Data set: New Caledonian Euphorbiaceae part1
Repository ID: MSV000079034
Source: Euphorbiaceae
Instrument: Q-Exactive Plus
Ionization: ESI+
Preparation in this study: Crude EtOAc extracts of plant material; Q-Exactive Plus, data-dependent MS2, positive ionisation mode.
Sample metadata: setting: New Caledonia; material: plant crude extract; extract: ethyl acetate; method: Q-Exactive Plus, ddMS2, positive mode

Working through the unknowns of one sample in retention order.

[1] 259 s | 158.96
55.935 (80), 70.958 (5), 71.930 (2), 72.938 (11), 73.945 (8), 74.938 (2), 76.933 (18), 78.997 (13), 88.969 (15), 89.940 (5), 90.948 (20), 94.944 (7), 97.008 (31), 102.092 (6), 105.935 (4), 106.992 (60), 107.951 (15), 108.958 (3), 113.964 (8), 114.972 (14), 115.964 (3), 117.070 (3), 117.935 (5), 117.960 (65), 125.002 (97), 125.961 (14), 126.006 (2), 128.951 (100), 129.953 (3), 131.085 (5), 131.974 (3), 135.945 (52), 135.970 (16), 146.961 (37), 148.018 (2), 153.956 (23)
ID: Reads as inorganic or metal-containing ion.

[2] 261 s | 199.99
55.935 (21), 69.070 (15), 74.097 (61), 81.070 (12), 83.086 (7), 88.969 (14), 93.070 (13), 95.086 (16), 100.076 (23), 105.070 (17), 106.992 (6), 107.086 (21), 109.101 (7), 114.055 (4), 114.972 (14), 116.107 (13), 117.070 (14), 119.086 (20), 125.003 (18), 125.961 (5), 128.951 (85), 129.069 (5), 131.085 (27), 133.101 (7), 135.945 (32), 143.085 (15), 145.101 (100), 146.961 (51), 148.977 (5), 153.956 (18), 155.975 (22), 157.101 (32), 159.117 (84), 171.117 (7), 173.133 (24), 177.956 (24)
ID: Likely iron adduct ion: FeC4H13O3Cl+. A better scan would help confirm this.

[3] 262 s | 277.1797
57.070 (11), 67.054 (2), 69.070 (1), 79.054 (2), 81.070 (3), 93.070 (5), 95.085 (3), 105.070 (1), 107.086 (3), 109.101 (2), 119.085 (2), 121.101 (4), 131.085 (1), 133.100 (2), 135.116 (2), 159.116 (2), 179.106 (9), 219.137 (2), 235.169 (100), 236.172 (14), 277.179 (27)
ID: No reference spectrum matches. Formula: undetermined. By mass alone: 93.070 C7H9+, 57.070 C4H9+.

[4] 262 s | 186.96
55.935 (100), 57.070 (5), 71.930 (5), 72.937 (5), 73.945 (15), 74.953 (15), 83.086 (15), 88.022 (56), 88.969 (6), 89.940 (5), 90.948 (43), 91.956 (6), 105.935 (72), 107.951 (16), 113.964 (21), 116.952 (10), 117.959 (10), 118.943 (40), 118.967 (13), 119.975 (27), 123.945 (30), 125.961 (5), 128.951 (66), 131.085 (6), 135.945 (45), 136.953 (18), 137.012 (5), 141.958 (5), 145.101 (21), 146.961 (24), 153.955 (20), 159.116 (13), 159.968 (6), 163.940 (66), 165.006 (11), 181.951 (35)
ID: Reads as inorganic or metal-containing ion.

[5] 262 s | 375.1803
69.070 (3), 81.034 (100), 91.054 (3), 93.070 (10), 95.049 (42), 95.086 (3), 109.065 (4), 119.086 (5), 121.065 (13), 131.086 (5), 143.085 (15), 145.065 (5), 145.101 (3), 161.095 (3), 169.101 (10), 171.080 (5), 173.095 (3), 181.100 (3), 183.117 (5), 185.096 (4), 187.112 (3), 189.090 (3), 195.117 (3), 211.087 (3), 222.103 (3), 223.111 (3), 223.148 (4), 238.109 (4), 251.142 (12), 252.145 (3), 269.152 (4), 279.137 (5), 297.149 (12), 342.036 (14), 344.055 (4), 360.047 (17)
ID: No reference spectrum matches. Formula: undetermined. By mass alone: 169.101 C13H13+, 143.085 C11H11+, 121.065 C8H9O+, 119.086 C9H11+, 95.049 C6H7O+, 93.070 C7H9+, 81.034 C5H5O+.

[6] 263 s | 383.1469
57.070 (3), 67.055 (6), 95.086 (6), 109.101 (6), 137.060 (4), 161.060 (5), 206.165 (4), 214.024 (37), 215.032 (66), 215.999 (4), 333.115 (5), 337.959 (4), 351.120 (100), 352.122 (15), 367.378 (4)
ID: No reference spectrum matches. Formula: undetermined. By mass alone: 109.101 C8H13+, 95.086 C7H11+, 67.055 C5H7+.

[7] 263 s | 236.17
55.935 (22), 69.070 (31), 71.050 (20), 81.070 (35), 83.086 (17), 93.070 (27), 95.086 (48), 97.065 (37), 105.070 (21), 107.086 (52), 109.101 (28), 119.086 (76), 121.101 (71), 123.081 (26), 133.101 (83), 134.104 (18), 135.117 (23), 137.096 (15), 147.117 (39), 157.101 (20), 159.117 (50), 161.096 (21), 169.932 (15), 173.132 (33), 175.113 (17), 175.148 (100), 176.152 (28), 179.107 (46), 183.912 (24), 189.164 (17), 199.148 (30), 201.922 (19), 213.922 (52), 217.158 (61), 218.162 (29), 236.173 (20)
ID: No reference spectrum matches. Formula: undetermined.

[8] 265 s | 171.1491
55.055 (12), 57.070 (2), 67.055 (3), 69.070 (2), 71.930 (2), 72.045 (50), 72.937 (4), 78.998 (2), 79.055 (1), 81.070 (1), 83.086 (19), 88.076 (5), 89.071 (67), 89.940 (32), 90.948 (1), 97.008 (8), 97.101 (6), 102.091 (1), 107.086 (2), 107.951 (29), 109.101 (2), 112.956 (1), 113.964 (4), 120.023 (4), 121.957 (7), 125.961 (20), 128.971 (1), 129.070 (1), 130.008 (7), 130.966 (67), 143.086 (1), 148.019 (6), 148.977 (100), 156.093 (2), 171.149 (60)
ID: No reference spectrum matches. Formula: undetermined. By mass alone: 97.101 C7H13+, 89.071 C3H9N2O+, 83.086 C6H11+, 72.045 C3H6NO+, 55.055 C4H7+.

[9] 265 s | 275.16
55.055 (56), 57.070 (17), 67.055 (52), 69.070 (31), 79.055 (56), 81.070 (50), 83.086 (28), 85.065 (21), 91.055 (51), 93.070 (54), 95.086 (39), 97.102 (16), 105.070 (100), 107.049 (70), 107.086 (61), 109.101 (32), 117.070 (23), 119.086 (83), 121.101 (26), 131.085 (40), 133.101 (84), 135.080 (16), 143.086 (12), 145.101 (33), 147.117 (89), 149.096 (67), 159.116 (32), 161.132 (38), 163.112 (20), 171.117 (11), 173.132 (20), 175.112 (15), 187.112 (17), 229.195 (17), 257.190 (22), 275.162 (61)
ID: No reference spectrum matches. Formula: undetermined. By mass alone: 163.112 C11H15O+, 161.132 C12H17+, 149.096 C10H13O+, 147.117 C11H15+, 135.080 C9H11O+, 133.101 C10H13+, 119.086 C9H11+, 109.101 C8H13+, 107.086 C8H11+, 107.049 C7H7O+, 105.070 C8H9+, 97.102 C7H13+, 95.086 C7H11+, 93.070 C7H9+, 91.055 C7H7+, 85.065 C5H9O+, 83.086 C6H11+, 81.070 C6H9+, 79.055 C6H7+, 69.070 C5H9+, 67.055 C5H7+, 57.070 C4H9+.

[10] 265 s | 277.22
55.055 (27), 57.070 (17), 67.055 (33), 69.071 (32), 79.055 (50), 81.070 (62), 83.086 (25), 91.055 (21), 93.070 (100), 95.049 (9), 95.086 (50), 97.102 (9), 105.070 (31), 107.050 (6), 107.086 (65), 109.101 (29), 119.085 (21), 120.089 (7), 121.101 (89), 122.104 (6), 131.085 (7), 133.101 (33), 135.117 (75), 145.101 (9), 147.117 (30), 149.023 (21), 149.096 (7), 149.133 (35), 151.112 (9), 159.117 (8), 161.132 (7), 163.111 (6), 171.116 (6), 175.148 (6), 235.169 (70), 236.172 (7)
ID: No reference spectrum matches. Formula: undetermined. By mass alone: 69.071 C5H9+, 67.055 C5H7+, 57.070 C4H9+.

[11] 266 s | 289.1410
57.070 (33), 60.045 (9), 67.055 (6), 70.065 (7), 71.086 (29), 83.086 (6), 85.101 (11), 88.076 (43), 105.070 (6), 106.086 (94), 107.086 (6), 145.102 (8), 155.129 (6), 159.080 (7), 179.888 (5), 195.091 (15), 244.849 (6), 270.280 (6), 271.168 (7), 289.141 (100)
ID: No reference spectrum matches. Formula: undetermined. By mass alone: 145.102 C11H13+, 107.086 C8H11+, 106.086 C4H12NO2+, 105.070 C8H9+, 88.076 C4H10NO+, 85.101 C6H13+, 83.086 C6H11+, 71.086 C5H11+, 70.065 C4H8N+, 67.055 C5H7+, 60.045 C2H6NO+, 57.070 C4H9+.

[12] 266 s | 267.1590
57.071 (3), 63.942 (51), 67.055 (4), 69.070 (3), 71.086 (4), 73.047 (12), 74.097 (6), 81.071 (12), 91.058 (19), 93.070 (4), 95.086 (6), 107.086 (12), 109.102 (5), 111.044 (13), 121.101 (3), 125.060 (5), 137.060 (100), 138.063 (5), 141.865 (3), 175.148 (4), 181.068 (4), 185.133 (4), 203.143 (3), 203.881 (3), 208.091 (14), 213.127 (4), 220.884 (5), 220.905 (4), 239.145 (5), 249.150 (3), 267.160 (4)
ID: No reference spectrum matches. Formula: undetermined. By mass alone: 125.060 C7H9O2+, 111.044 C6H7O2+, 109.102 C8H13+, 107.086 C8H11+, 95.086 C7H11+, 74.097 C4H12N+.

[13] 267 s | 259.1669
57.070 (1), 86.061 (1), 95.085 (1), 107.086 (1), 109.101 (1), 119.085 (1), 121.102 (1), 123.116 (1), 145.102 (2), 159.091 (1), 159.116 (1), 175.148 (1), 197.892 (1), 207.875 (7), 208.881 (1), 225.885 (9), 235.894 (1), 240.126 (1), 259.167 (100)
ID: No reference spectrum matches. Formula: undetermined. By mass alone: 119.085 C9H11+, 109.101 C8H13+, 107.086 C8H11+, 95.085 C7H11+, 57.070 C4H9+.

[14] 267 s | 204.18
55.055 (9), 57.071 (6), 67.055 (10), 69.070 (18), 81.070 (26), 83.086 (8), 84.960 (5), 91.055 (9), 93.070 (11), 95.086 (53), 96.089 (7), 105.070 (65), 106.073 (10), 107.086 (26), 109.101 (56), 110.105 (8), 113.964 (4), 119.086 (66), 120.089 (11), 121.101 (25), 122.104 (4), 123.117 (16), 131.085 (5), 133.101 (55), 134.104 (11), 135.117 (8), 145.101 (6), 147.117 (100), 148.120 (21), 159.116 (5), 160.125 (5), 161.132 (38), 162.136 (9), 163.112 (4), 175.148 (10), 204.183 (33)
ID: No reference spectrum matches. Formula: undetermined. By mass alone: 57.071 C4H9+.

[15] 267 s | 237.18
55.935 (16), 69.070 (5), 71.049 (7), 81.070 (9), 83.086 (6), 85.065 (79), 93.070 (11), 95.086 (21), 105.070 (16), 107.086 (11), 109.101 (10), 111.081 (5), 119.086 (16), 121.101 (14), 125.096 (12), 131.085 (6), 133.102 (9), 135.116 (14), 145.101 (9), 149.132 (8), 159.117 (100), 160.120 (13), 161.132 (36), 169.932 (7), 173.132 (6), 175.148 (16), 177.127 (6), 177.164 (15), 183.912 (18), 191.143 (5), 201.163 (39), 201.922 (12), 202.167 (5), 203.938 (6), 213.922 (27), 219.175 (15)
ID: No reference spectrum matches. Formula: undetermined.

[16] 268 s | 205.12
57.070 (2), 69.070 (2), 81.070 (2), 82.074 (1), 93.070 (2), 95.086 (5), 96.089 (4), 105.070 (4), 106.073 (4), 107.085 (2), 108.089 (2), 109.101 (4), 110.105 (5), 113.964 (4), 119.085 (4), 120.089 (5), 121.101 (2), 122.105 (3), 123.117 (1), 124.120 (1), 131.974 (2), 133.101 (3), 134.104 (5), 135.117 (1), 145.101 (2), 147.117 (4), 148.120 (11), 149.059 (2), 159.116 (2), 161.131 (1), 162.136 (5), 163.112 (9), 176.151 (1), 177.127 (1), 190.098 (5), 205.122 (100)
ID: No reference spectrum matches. Formula: undetermined. By mass alone: 163.112 C11H15O+, 159.116 C12H15+, 145.101 C11H13+, 135.117 C10H15+, 133.101 C10H13+, 123.117 C9H15+, 109.101 C8H13+, 107.085 C8H11+, 95.086 C7H11+, 93.070 C7H9+, 81.070 C6H9+, 69.070 C5H9+, 57.070 C4H9+.
